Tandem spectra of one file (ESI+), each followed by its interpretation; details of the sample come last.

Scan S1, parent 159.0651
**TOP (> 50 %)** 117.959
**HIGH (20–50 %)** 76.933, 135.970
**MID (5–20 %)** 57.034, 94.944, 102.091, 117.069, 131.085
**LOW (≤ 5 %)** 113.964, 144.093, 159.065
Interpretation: Likely inorganic or metal-containing ion. A better scan would help confirm this. RT = 7.2 min

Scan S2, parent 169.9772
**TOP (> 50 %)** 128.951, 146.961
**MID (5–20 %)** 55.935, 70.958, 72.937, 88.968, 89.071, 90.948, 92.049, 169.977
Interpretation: Likely inorganic or metal-containing ion. RT = 7.2 min

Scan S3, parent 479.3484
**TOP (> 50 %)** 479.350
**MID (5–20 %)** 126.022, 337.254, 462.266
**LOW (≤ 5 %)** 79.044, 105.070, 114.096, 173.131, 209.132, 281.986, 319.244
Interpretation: Composition C30H48NaO3+; not identified further. This ion alone may not settle the call. RT = 7.3 min

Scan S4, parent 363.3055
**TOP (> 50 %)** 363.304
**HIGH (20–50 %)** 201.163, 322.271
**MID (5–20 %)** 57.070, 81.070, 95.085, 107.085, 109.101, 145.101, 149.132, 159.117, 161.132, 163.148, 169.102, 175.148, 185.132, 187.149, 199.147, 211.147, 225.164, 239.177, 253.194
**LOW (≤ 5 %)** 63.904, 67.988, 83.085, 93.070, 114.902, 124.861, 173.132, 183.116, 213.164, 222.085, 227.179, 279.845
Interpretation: Best ion formula, uncertain: C27H39+. A better scan would help confirm this. RT = 7.3 min.
Assigned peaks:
- 57.070 = C4H9+
- 81.070 = C6H9+
- 83.085 = C6H11+
- 93.070 = C7H9+
- 95.085 = C7H11+
- 107.085 = C8H11+
- 109.101 = C8H13+
- 145.101 = C11H13+
- 149.132 = C11H17+
- 159.117 = C12H15+
- 161.132 = C12H17+
- 163.148 = C12H19+
- 169.102 = C13H13+
- 173.132 = C13H17+
- 175.148 = C13H19+
- 183.116 = C14H15+
- 185.132 = C14H17+
- 187.149 = C14H19+
- 199.147 = C15H19+
- 201.163 = C15H21+
- 211.147 = C16H19+
- 213.164 = C16H21+
- 225.164 = C17H21+
- 227.179 = C17H23+
- 253.194 = C19H25+
- 363.304 = precursor

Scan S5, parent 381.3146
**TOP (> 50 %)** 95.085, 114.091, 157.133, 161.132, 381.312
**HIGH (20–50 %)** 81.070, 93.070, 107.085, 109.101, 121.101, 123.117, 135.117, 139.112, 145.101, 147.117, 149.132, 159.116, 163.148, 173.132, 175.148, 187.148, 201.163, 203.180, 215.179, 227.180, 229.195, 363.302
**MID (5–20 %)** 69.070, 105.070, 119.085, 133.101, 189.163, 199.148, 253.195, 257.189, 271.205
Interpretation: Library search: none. Formula: undetermined. By mass alone: 173.132 C13H17+, 163.148 C12H19+, 161.132 C12H17+, 159.116 C12H15+, 157.133 C8H17N2O+, 149.132 C11H17+, 147.117 C11H15+, 145.101 C11H13+, 139.112 C9H15O+, 135.117 C10H15+, 133.101 C10H13+, 123.117 C9H15+, 121.101 C9H13+, 119.085 C9H11+, 114.091 C6H12NO+, 109.101 C8H13+, 107.085 C8H11+, 105.070 C8H9+, 95.085 C7H11+, 93.070 C7H9+, 81.070 C6H9+, 69.070 C5H9+. RT = 7.3 min

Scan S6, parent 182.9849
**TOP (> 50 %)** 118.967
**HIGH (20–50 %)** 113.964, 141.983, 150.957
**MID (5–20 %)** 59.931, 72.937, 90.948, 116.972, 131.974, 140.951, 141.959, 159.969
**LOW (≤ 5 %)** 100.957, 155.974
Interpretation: Likely inorganic or metal-containing ion. RT = 7.3 min

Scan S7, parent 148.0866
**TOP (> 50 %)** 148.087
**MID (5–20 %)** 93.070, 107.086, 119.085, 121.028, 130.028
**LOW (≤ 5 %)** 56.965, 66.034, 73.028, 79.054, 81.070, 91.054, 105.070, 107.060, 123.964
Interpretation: Best ion formula, uncertain: C8H10N3+. RT = 7.4 min

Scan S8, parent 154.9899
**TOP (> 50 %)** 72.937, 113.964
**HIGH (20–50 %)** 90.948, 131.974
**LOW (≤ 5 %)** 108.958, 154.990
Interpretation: Likely inorganic or metal-containing ion. RT = 7.4 min

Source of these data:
Species: Mus musculus
Mass spectrometer: Q Exactive
Sleep: sleep deprivation
Latitude and longitude as deposited: 42.06 N, 87.67 W
Method: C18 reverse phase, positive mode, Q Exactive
Extract: methanol-water (1:1)
Time: necropsy
Strain: C57BL/6N
Treatment: MV
Material: stool
Title: ONR Primary - Stool
Repository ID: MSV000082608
